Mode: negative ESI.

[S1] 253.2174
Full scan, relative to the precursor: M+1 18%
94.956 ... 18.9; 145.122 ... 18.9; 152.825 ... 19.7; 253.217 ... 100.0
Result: Composition C16H29O2-; not identified further. Retention 709 s. CE 77.

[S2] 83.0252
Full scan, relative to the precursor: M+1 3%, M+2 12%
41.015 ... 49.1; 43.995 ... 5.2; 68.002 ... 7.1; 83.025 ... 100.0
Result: C3H3N2O-; most likely C3H4N2O as [M-H]-. No structure assigned. Confidence 0.74. Retention 704 s. CE 77.
Peaks:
68.002 C2N2O-•
83.025 C3H3N2O- (precursor)

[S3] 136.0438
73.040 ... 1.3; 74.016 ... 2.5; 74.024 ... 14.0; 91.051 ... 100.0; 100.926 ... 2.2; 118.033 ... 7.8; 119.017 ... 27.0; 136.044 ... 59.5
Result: Tentative composition C4H10NO2S-. Retention 704 s. CE 77.

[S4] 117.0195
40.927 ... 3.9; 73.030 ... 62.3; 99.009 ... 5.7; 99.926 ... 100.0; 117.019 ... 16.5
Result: Composition C4H5O4-; not identified further. The spectrum may be mixed. Retention 707 s. CE 77.

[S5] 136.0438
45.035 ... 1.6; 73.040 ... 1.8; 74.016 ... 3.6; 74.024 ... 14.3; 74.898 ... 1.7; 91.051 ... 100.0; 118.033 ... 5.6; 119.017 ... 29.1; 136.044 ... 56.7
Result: Tentative composition C4H10NO2S-. Retention 707 s. CE 77.

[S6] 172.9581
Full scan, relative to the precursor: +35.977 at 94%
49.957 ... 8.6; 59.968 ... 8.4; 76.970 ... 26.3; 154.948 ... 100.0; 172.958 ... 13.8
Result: Tentative composition C2H5O5S2-. A better scan would help confirm this. Confidence 0.70. Retention 708 s. CE 77.
Peaks:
76.970 CHO2S- (loss of CH4O3S)
154.948 C2H3O4S2- (loss of H2O)
172.958 C2H5O5S2- (precursor)

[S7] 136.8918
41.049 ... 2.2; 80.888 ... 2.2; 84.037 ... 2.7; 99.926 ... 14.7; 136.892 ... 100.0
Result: Likely inorganic or metal-containing ion. Confidence 0.65. Retention 706 s. CE 77.

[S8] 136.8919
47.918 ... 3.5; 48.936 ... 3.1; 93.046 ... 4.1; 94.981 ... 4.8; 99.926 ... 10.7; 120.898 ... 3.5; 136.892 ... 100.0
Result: Likely inorganic or metal-containing ion. Confidence 0.65. Retention 709 s. CE 77.

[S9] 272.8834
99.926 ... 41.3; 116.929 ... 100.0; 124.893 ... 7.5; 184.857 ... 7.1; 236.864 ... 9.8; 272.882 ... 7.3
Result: Likely inorganic or metal-containing ion. A better scan would help confirm this. Confidence 0.78. Retention 704 s. CE 77.

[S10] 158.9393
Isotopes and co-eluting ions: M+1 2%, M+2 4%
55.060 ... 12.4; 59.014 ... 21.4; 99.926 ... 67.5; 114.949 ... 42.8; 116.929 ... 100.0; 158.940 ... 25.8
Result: Likely inorganic or metal-containing ion. Confidence 0.80. Retention 708 s. CE 77.

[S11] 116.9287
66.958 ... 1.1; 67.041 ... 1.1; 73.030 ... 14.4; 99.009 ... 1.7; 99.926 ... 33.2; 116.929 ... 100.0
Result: Unknown. Retention 705 s. CE 77.

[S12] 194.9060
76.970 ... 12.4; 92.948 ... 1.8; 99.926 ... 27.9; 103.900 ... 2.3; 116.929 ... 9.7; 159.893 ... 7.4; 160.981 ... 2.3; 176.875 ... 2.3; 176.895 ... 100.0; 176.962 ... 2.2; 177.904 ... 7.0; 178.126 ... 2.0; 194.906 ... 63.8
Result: Likely inorganic or metal-containing ion. Confidence 0.80. Retention 707 s. CE 77.

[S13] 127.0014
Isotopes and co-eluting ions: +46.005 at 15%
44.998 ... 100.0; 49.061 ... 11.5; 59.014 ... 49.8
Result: Probably not a sample metabolite as such: salt cluster ion, C3H4O4Na-. A better scan would help confirm this. Confidence 0.95. Retention 704 s. CE 77.

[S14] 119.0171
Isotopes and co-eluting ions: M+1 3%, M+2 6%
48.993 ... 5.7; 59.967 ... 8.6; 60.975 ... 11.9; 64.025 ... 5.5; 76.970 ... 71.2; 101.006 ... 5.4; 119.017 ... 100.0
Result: Tentative composition C4H7O2S-. Likely class: Sulfonyls. Confidence 0.51. Retention 706 s. CE 77.
Peaks:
60.975 CHOS- (loss of C3H6O)
76.970 CHO2S- (loss of C3H6)
101.006 C4H5OS- (loss of H2O)
119.017 C4H7O2S- (precursor)

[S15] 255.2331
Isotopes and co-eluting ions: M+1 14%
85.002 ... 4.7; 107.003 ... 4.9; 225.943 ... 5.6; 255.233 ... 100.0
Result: Composition C16H31O2-; not identified further. Retention 706 s. CE 77.

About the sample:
Organism or sample type: Escherichia coli
Mass spectrometer: Thermo Orbitrap Exploris 240
Sample metadata: dose: 4x MIC; material: bacterial cell pellet; strain: clinical isolate; time: 4 h
Title: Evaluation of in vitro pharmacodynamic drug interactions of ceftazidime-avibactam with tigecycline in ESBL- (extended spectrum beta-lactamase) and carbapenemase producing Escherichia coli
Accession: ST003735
